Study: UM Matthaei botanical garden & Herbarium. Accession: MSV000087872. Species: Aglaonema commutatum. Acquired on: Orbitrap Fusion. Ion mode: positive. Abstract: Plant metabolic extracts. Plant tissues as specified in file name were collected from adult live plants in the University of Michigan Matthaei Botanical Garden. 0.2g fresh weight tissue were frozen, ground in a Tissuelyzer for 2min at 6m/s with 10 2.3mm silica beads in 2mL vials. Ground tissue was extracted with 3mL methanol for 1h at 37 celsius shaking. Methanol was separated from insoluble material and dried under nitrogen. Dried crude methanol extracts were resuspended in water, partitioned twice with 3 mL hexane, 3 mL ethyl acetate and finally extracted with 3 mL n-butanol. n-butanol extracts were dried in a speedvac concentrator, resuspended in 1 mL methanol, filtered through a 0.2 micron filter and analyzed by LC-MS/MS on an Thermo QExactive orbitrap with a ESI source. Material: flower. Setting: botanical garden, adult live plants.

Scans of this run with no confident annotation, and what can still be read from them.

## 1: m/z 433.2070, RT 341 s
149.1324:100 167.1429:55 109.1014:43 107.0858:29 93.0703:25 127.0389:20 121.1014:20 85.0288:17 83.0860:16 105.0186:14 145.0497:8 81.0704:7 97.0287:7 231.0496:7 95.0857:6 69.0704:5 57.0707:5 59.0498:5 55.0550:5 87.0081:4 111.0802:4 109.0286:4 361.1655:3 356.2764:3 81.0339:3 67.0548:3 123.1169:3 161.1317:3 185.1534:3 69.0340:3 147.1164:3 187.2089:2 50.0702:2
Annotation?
Likely formula C20H32O10 ([M+H]+, ion C20H33O10+).
Peaks: 55.0550 C4H7+; 57.0707 C4H9+; 59.0498 C3H7O+; 69.0704 C5H9+; 81.0704 C6H9+; 83.0860 C6H11+; 85.0288 C4H5O2+; 87.0081 C3H3O3+; 93.0703 C7H9+; 95.0857 C7H11+; 97.0287 C5H5O2+; 105.0186 C3H5O4+; 107.0858 C8H11+; 109.1014 C8H13+; 121.1014 C9H13+; 127.0389 C6H7O3+; 145.0497 C6H9O4+; 149.1324 C11H17+; 167.1429 C11H19O+; 231.0496 C9H11O7+

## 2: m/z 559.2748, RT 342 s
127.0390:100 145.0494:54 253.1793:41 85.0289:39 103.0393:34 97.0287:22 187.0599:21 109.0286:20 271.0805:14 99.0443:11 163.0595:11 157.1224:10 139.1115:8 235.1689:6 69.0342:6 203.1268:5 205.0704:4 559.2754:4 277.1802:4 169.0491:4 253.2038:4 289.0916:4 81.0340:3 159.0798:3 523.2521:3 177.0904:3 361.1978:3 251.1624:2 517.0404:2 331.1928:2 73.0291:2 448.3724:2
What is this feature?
Ion formula probably C27H43O12+.
Peaks: 69.0342 C4H5O+; 85.0289 C4H5O2+; 97.0287 C5H5O2+; 99.0443 C5H7O2+; 103.0393 C4H7O3+; 109.0286 C6H5O2+; 127.0390 C6H7O3+; 139.1115 C9H15O+; 145.0494 C6H9O4+; 157.1224 C9H17O2+; 163.0595 C6H11O5+; 169.0491 C8H9O4+; 187.0599 C8H11O5+; 203.1268 C10H19O4+; 205.0704 C8H13O6+; 235.1689 C15H23O2+; 253.1793 C15H25O3+; 271.0805 C12H15O7+; 277.1802 C17H25O3+; 559.2754 C27H43O12+ precursor

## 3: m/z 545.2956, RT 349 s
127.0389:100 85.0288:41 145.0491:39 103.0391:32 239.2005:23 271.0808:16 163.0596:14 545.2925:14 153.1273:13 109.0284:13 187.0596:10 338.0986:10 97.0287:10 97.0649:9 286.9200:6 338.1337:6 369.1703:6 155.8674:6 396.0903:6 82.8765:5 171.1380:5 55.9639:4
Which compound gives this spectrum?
Ion formula probably C27H45O11+.
Peaks: 85.0288 C4H5O2+; 97.0287 C5H5O2+; 97.0649 C6H9O+; 103.0391 C4H7O3+; 109.0284 C6H5O2+; 127.0389 C6H7O3+; 145.0491 C6H9O4+; 153.1273 C10H17O+; 163.0596 C6H11O5+; 171.1380 C10H19O2+; 187.0596 C8H11O5+; 239.2005 C15H27O2+; 271.0808 C12H15O7+; 545.2925 C27H45O11+ precursor

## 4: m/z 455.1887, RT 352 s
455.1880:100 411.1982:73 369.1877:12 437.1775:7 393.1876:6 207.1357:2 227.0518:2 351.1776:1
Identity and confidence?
Likely formula C20H32O10 ([M+Na]+, ion C20H32NaO10+).
Peaks: 369.1877 C17H30NaO7+ loss of C3H2O3; 393.1876 C19H30NaO7+ loss of CH2O3; 411.1982 C19H32NaO8+ loss of CO2; 437.1775 C20H30NaO9+ loss of H2O; 455.1880 C20H32NaO10+ precursor

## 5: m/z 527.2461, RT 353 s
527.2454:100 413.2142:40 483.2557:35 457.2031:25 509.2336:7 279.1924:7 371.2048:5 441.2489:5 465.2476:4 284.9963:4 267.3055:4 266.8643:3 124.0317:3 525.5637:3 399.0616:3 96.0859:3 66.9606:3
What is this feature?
Ion formula probably C24H40NaO11+.
Peaks: 279.1924 C15H28NaO3+; 371.2048 C17H32NaO7+; 413.2142 C19H34NaO8+; 441.2489 C23H37O8+ loss of CH3NaO3; 457.2031 C20H34NaO10+ loss of C4H6O; 465.2476 C23H38NaO8+ loss of CH2O3; 483.2557 C23H40NaO9+ loss of CO2; 509.2336 C24H38NaO10+ loss of H2O; 527.2454 C24H40NaO11+ precursor

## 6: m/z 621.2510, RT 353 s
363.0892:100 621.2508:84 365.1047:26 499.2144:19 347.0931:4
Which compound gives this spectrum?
Ion formula probably C29H42NaO13+.
Peaks: 363.0892 C12H20NaO11+; 365.1047 C12H22NaO11+; 499.2144 C22H36NaO11+; 621.2508 C29H42NaO13+ precursor

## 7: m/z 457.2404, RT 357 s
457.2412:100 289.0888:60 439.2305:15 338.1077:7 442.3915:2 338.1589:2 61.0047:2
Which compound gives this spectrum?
Ion formula probably C21H38NaO9+.
Peaks: 289.0888 C10H18NaO8+; 439.2305 C21H36NaO8+ loss of H2O; 457.2412 C21H38NaO9+ precursor

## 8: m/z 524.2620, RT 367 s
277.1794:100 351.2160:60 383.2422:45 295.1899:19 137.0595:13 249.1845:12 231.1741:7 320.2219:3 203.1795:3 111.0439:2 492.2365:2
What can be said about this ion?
Ion formula probably C23H43NO10P+. Another ion of the same compound would help confirm this.
Peaks: 137.0595 C8H9O2+; 231.1741 C16H23O+; 249.1845 C16H25O2+; 277.1794 C17H25O3+; 295.1899 C17H27O4+; 351.2160 C20H31O5+; 383.2422 C21H35O6+

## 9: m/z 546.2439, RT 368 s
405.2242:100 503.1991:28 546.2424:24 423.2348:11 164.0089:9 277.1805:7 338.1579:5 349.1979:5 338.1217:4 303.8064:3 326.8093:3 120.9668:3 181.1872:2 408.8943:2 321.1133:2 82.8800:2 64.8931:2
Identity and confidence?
Likely formula C23H42NO10P ([M+Na]+, ion C23H42NNaO10P+).
Candidates for C23H42NO10P [M+Na]+, with the chance of each: 20% CCCCCC(O)C=CC1C(O)CC(O)C1CC=CCC(=O)OC(CO)COP(=O)(O)OCCN (in silico); 80% none of these
Peaks: 164.0089 C2H8NNaO4P+; 277.1805 C17H25O3+; 338.1579 C15H25NNaO6+; 349.1979 C18H30NaO5+; 405.2242 C21H34NaO6+; 423.2348 C21H36NaO7+; 546.2424 C23H42NNaO10P+ precursor

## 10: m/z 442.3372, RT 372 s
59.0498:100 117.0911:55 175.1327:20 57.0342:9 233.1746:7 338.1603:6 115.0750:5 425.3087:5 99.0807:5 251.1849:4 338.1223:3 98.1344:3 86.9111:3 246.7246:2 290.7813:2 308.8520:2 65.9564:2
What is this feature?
[M+NH4]+ of C21H44O8, probably PPG (7), CC(O)COC(C)COC(C)COC(C)COC(C)COC(C)COC(C)CO. Class: Organooxygen compounds.
Candidates for C21H44O8 [M+NH4]+, with the chance of each: 86% PPG (7), CC(O)COC(C)COC(C)COC(C)COC(C)COC(C)COC(C)CO; 3% CC(O)COCC(C)OCC(C)OCC(C)OCC(C)OCC(C)OCC(C)O; 11% none of these
Peaks: 57.0342 C3H5O+; 59.0498 C3H7O+; 99.0807 C6H11O+; 115.0750 C6H11O2+; 117.0911 C6H13O2+; 175.1327 C9H19O3+; 233.1746 C12H25O4+; 251.1849 C12H27O5+

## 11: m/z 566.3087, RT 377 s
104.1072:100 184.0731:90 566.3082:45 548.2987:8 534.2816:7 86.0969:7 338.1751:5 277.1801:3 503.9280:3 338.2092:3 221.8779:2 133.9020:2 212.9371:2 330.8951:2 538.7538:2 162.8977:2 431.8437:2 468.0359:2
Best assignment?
Ion formula probably C26H49NO10P+.
Peaks: 86.0969 C5H12N+; 104.1072 C5H14NO+; 184.0731 C5H15NO4P+; 534.2816 C25H45NO9P+ loss of CH4O; 548.2987 C26H47NO9P+ loss of H2O; 566.3082 C26H49NO10P+ precursor

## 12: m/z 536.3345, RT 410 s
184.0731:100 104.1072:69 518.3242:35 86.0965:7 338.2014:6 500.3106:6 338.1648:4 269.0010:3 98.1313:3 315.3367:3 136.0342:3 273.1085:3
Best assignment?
A weak lead: LPC 18:2;O, C26H50NO8P, [M+H]+.
Peaks: 86.0965 C5H12N+; 104.1072 C5H14NO+; 184.0731 C5H15NO4P+; 518.3242 C26H49NO7P+ loss of H2O

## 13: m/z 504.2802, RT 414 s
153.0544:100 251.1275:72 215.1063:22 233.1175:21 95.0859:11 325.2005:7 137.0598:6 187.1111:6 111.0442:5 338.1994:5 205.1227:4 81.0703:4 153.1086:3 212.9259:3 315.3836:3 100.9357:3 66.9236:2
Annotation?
Likely formula C24H38O10 ([M+NH4]+, ion C24H42NO10+).
Peaks: 95.0859 C7H11+; 111.0442 C6H7O2+; 137.0598 C8H9O2+; 153.0544 C8H9O3+; 187.1111 C13H15O+; 205.1227 C13H17O2+; 215.1063 C14H15O2+; 233.1175 C14H17O3+; 251.1275 C14H19O4+; 325.2005 C18H29O5+

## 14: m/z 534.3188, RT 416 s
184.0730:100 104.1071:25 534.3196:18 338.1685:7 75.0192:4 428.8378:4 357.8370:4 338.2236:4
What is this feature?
Probably PC 18:2, C26H48NO8P, as [M+H]+.
Peaks: 104.1071 C5H14NO+; 184.0730 C5H15NO4P+; 534.3196 C26H49NO8P+ precursor

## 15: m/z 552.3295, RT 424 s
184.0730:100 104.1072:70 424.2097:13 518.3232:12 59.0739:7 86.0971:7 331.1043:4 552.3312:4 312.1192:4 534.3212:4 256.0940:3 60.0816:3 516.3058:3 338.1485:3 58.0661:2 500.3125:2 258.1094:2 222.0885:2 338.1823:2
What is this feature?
A weak lead: LPC 18:2;O2, C26H50NO9P, [M+H]+.
Peaks: 86.0971 C5H12N+; 104.1072 C5H14NO+; 184.0730 C5H15NO4P+; 424.2097 C18H35NO8P+; 552.3312 C26H51NO9P+ precursor
